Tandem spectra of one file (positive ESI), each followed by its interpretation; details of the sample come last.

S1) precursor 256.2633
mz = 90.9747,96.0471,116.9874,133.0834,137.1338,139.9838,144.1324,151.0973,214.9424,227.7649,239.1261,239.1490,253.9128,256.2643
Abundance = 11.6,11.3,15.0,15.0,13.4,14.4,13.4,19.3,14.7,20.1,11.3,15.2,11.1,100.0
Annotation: Ion formula probably C16H34NO+. This scan alone may not settle the call. Much of the strong signal is not assigned to this ion. RT = 8.1 min

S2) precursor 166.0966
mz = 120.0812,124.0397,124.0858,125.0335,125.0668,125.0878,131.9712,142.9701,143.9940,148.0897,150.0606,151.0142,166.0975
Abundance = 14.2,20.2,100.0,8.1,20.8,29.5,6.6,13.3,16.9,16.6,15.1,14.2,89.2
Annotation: Ion formula probably C8H12N3O+. This scan alone may not settle the call. RT = 8.1 min

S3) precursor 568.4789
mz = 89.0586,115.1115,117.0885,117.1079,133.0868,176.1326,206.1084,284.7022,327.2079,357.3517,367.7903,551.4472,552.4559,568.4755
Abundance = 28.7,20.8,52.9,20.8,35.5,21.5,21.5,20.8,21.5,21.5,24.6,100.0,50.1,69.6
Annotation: Composition C30H66NO8+; not identified further. This scan alone may not settle the call. RT = 8.2 min

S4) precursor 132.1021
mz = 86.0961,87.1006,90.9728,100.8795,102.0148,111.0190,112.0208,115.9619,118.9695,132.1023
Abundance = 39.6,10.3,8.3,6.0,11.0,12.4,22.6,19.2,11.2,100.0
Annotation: Ion C6H14NO2+, likely [M+H]+ of C6H13NO2; structure open. RT = 8.2 min

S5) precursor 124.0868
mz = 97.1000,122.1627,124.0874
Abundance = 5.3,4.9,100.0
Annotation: Composition C6H10N3+; not identified further. This scan alone may not settle the call. RT = 8.2 min

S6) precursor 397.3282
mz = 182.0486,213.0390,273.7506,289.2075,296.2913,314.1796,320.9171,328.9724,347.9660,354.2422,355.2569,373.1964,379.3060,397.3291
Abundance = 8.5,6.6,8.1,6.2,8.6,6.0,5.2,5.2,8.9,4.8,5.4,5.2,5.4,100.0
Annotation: Ion formula probably C24H45O4+. This scan alone may not settle the call. RT = 8.2 min

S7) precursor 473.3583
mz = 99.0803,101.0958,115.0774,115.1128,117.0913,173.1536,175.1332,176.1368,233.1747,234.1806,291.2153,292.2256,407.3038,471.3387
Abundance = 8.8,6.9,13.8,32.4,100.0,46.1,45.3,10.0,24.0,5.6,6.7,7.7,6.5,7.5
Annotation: Low-mass fragments fit 115.1128 C7H15O+. Ranked ion formulas (unconfirmed): C25H49N2O6+ 0.19. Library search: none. RT = 8.3 min

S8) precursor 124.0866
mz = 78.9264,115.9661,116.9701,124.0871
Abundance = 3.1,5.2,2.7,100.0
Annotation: Composition C6H10N3+; not identified further. This scan alone may not settle the call. RT = 8.3 min

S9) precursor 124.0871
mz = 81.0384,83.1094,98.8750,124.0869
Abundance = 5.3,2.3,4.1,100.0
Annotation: Composition C6H10N3+; not identified further. This scan alone may not settle the call. RT = 8.3 min

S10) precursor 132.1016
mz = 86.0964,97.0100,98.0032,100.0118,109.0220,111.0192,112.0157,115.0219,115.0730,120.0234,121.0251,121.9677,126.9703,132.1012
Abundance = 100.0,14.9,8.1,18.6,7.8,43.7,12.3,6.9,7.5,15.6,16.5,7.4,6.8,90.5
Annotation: Ion C6H14NO2+, likely [M+H]+ of C6H13NO2; structure open. RT = 8.3 min

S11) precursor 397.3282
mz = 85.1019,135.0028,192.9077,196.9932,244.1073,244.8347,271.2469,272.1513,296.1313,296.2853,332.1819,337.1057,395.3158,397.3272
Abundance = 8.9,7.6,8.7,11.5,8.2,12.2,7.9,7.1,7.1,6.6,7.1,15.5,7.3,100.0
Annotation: Ion formula probably C24H45O4+. This scan alone may not settle the call. RT = 8.3 min

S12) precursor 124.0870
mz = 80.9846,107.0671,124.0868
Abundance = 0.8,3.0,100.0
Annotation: Composition C6H10N3+; not identified further. This scan alone may not settle the call. RT = 8.3 min

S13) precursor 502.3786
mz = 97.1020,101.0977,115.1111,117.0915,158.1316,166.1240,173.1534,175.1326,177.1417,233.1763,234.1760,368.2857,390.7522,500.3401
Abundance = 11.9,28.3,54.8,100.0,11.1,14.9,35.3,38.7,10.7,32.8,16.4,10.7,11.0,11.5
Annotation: Low-mass fragments fit 166.1240 C10H16NO+, 97.1020 C7H13+. No formula scored well. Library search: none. RT = 8.4 min

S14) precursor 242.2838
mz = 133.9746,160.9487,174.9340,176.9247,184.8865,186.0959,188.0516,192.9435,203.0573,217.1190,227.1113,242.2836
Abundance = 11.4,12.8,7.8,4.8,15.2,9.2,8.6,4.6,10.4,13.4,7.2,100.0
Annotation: Ion formula probably C16H36N+. RT = 8.5 min

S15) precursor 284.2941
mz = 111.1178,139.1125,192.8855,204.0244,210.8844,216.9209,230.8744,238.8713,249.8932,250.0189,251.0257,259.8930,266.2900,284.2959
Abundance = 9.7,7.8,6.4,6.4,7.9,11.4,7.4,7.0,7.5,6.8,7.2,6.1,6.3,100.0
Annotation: Ion formula probably C18H38NO+. RT = 8.7 min

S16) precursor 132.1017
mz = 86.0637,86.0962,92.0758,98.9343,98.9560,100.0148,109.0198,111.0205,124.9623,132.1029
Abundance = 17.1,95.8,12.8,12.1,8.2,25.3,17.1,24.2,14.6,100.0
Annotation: Ion C6H14NO2+, likely [M+H]+ of C6H13NO2; structure open. RT = 8.8 min

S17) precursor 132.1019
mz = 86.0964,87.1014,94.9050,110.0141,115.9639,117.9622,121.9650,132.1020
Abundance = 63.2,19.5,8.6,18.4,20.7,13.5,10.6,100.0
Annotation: Ion C6H14NO2+, likely [M+H]+ of C6H13NO2; structure open. RT = 8.9 min

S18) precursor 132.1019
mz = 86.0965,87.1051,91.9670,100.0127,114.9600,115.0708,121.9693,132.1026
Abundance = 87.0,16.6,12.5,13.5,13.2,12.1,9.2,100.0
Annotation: Ion C6H14NO2+, likely [M+H]+ of C6H13NO2; structure open. Likely class: Carboxylic acids and derivatives. This scan alone may not settle the call. RT = 9.0 min.
Structure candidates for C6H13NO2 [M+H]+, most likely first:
  Leucine, CC(C)CC(N)C(=O)O: 0.23
  Isoleucine, CCC(C)C(N)C(=O)O: 0.03
  other: 0.74
Assigned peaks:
  86.0965 = C5H12N+ (CH2O2 lost)
  132.1026 = precursor

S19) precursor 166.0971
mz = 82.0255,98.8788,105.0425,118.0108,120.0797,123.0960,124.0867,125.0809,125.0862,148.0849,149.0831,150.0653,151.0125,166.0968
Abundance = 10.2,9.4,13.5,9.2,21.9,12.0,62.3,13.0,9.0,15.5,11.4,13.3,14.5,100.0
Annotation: Composition C8H12N3O+; not identified further. This scan alone may not settle the call. RT = 9.0 min

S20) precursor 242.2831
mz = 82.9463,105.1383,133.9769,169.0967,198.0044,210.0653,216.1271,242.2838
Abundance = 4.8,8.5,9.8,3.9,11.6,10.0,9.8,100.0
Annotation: Ion formula probably C16H36N+. This scan alone may not settle the call. RT = 9.1 min

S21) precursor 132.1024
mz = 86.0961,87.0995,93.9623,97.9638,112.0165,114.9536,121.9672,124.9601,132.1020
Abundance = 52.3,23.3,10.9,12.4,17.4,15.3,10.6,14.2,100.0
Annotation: Ion C6H14NO2+, likely [M+H]+ of C6H13NO2; structure open. RT = 9.1 min

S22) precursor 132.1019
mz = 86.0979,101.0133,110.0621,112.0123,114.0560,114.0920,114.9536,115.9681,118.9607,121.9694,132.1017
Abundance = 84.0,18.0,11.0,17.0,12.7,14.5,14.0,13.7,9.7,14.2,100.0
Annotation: Ion C6H14NO2+, likely [M+H]+ of C6H13NO2; structure open. RT = 9.1 min

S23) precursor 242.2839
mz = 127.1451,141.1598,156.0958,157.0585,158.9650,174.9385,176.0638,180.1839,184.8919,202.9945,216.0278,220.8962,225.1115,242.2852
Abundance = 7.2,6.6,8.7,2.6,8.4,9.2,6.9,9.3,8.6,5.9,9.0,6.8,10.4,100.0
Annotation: Ion formula probably C16H36N+. RT = 9.1 min

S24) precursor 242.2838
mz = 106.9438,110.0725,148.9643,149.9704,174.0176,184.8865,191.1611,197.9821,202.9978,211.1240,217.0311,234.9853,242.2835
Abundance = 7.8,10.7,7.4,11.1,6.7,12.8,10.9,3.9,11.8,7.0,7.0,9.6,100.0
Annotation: Ion formula probably C16H36N+. RT = 9.1 min

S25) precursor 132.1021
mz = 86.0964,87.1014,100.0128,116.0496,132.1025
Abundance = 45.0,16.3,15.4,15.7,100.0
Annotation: Ion C6H14NO2+, likely [M+H]+ of C6H13NO2; structure open. RT = 9.3 min

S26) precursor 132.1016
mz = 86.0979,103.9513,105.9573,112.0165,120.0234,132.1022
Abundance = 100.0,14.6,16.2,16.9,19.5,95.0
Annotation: Composition C6H14NO2+; not identified further. This scan alone may not settle the call. RT = 9.4 min

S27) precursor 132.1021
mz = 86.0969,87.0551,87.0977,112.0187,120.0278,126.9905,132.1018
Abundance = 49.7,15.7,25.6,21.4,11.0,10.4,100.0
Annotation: Ion C6H14NO2+, likely [M+H]+ of C6H13NO2; structure open. RT = 9.4 min

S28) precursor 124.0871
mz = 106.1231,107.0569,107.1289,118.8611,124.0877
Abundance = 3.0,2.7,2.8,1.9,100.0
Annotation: Ion formula probably C6H10N3+. RT = 9.5 min

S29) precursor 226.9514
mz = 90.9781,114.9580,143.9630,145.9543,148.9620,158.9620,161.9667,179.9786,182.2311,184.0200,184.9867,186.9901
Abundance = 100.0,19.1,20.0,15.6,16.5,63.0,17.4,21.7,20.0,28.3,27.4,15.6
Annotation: Likely salt cluster ion: C3H3O6Na4+. This scan alone may not settle the call. RT = 9.5 min

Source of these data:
Source: Homo sapiens
Mass spectrometer: maXis
Study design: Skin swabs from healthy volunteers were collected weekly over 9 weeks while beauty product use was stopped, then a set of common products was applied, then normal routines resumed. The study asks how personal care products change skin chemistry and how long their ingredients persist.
Time: week 4
Treatment: common beauty products applied
Material: skin swab, Armpit
Clinical group: healthy
Method: C18 positive ESI, maXis Q-TOF
Dataset: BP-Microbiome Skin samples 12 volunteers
